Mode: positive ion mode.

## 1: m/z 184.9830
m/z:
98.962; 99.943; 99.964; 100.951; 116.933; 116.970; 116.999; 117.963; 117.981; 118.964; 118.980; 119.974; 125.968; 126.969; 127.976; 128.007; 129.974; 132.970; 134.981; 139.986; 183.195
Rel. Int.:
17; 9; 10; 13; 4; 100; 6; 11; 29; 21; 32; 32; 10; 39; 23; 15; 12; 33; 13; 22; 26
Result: Likely inorganic or metal-containing ion. A better scan would help confirm this. Estimated probability 0.69. tR 10.5 min.

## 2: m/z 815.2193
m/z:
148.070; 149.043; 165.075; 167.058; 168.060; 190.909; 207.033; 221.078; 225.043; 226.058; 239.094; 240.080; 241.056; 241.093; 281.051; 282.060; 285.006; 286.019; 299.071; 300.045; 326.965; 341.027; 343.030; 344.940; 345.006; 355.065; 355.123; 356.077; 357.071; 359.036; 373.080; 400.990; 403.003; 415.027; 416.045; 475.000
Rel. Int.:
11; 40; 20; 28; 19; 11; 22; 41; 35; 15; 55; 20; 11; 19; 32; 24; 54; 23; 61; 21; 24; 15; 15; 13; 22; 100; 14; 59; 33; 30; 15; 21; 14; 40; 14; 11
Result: Likely siloxane background ion. A better scan would help confirm this. Estimated probability 0.93. tR 9.5 min.

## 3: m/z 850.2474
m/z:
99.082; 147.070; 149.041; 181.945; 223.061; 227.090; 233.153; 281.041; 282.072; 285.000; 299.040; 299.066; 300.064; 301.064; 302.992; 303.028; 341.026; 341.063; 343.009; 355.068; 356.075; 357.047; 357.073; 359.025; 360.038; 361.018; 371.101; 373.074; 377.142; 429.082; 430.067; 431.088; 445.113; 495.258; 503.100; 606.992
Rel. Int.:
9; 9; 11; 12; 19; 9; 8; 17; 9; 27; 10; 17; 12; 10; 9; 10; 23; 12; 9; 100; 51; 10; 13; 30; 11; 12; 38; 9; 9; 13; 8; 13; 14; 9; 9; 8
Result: Likely siloxane background ion. A better scan would help confirm this. Estimated probability 0.93. tR 9.5 min.

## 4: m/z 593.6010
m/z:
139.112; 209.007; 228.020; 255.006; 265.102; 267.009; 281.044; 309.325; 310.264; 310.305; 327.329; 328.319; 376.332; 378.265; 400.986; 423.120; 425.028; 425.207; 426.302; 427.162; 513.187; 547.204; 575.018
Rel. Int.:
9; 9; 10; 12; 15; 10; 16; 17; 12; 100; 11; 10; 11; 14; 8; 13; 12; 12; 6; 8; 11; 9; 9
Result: Best ion formula, uncertain: C38H77N2O2+. Some main peaks are unassigned, so the spectrum may be mixed. tR 9.3 min.

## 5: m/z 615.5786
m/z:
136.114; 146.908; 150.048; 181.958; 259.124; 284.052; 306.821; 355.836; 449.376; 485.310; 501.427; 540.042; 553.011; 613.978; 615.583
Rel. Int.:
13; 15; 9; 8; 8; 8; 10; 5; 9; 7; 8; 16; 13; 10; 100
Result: Best ion formula, uncertain: C38H76N2NaO2+. Another ion of the same compound would help confirm this. tR 9.4 min.

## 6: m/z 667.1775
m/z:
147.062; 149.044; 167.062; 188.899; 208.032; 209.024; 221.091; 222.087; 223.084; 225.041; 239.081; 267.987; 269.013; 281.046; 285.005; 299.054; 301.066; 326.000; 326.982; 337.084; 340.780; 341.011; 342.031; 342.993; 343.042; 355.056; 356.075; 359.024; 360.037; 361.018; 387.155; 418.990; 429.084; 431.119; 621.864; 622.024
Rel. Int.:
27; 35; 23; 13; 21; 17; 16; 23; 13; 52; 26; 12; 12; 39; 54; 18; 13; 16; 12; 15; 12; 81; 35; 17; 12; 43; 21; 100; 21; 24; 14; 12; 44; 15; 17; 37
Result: Likely siloxane background ion. A better scan would help confirm this. Estimated probability 0.93. tR 8.7 min.

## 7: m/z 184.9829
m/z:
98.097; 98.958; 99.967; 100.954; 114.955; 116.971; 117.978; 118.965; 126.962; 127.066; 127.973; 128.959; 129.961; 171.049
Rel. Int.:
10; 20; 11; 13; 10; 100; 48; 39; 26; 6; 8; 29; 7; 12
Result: Likely inorganic or metal-containing ion. Estimated probability 0.80. tR 10.9 min.

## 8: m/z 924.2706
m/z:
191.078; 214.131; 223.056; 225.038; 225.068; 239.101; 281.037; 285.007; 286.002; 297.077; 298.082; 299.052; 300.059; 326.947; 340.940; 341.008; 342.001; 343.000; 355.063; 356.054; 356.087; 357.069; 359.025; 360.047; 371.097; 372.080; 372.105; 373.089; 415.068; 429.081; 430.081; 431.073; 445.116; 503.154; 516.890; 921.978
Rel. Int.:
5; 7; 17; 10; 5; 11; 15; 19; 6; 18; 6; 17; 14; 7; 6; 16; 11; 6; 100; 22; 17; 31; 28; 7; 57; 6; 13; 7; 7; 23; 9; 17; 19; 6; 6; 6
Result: Likely siloxane background ion. A better scan would help confirm this. Estimated probability 0.93. tR 10.0 min.

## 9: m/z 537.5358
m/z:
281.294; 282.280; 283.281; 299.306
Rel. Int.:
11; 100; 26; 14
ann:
C18H37N2+; C18H36NO+; -; C18H39N2O+
Result: [M+H]+ of C34H68N2O2; a weak lead is N-[2-(hexadecanoylamino)ethyl]hexadecanamide, CCCCCCCCCCCCCCCC(=O)NCCNC(=O)CCCCCCCCCCCCCCC or something close to it. Likely class: Fatty Acyls. A better scan would help confirm this. Estimated probability 0.59. tR 10.4 min.
Candidates for C34H68N2O2 [M+H]+, with the chance of each: N-[2-(hexadecanoylamino)ethyl]hexadecanamide, CCCCCCCCCCCCCCCC(=O)NCCNC(=O)CCCCCCCCCCCCCCC: 59%; none of these: 41%

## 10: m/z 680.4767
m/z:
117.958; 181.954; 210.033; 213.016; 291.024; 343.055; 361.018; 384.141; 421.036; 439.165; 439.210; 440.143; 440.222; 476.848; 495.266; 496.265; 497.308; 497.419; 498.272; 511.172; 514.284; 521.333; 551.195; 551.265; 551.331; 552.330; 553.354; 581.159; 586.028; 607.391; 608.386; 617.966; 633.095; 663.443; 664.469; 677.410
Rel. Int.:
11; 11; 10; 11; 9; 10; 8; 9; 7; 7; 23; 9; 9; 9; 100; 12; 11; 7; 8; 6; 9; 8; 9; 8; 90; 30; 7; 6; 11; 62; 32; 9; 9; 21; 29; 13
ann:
-; -; -; -; -; -; -; -; -; -; -; -; -; -; C30H40O4P+; C29H39NO4P+; -; -; -; -; -; -; -; -; C34H48O4P+; -; -; -; -; C38H56O4P+; C37H55NO4P+; -; -; -; -; -
Result: Best ion formula, uncertain: C42H67NO4P+. Likely class: Organic phosphoric acids and derivatives. A better scan would help confirm this. Estimated probability 0.84. tR 10.4 min.

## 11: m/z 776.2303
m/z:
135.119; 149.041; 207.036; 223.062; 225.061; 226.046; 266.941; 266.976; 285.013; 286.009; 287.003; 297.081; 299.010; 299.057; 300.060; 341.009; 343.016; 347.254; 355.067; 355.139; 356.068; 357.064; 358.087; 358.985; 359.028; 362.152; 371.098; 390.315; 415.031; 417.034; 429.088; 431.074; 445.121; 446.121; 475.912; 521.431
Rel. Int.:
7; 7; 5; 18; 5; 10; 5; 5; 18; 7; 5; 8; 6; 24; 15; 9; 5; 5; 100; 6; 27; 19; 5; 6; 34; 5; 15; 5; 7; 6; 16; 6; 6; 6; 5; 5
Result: Likely siloxane background ion. A better scan would help confirm this. Estimated probability 0.93. tR 9.1 min.

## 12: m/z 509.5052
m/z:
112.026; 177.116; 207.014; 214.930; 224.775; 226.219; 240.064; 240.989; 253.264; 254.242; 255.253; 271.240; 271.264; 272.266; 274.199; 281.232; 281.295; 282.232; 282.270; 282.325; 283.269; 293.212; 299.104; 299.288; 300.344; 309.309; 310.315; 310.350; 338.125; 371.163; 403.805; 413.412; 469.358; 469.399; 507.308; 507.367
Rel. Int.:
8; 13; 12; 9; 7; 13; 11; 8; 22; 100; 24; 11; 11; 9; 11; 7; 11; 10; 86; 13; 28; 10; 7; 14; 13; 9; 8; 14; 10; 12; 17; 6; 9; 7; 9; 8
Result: The ion is C32H65N2O2+. A better scan would help confirm this. Some main peaks are unassigned, so the spectrum may be mixed. tR 9.7 min.

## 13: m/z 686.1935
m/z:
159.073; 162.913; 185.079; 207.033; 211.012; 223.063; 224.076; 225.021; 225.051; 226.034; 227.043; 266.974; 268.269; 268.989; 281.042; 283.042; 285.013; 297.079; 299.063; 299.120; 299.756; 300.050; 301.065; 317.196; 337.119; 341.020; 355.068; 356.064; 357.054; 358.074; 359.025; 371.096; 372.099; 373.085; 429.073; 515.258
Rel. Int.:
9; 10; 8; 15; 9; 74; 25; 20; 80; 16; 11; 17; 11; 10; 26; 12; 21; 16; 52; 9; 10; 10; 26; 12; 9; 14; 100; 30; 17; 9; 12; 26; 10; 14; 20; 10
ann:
-; -; -; -; -; -; C7H14NO7+; -; -; C9H8NO6+; -; -; -; -; -; -; -; -; C9H15O11+; -; -; C15H10NO6+; -; C16H29O6+; -; C6H13O16+; C15H15O10+; C14H14NO10+; -; -; C13H11O12+; C16H19O10+; -; -; C10H21O18+; -
Result: Best ion formula, uncertain: C29H36NO18+. Estimated probability 0.62. tR 9.3 min.

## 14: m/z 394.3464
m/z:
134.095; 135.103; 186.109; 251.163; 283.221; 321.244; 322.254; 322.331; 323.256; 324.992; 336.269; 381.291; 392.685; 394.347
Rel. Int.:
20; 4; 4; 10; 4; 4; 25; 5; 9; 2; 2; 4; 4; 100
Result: The ion is C28H44N+. A better scan would help confirm this. tR 9.0 min.

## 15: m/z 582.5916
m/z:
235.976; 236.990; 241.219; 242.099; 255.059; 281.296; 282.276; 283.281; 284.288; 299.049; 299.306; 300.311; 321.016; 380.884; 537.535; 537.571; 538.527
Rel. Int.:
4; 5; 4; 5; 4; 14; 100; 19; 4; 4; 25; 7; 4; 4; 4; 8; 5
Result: Best ion formula, uncertain: C36H76N3O2+. A better scan would help confirm this. tR 10.5 min.

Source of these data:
Sample origin: Oculina patagonica
Instrument: maXis
Method: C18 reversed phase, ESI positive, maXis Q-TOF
Material: coral tissue
Treatment: V. mediterranei alone in membrane
Setting: 20 °C
Project: Metabolomes from O. patagonica - V. mediterranei - V. coralliilyticus co-cultures
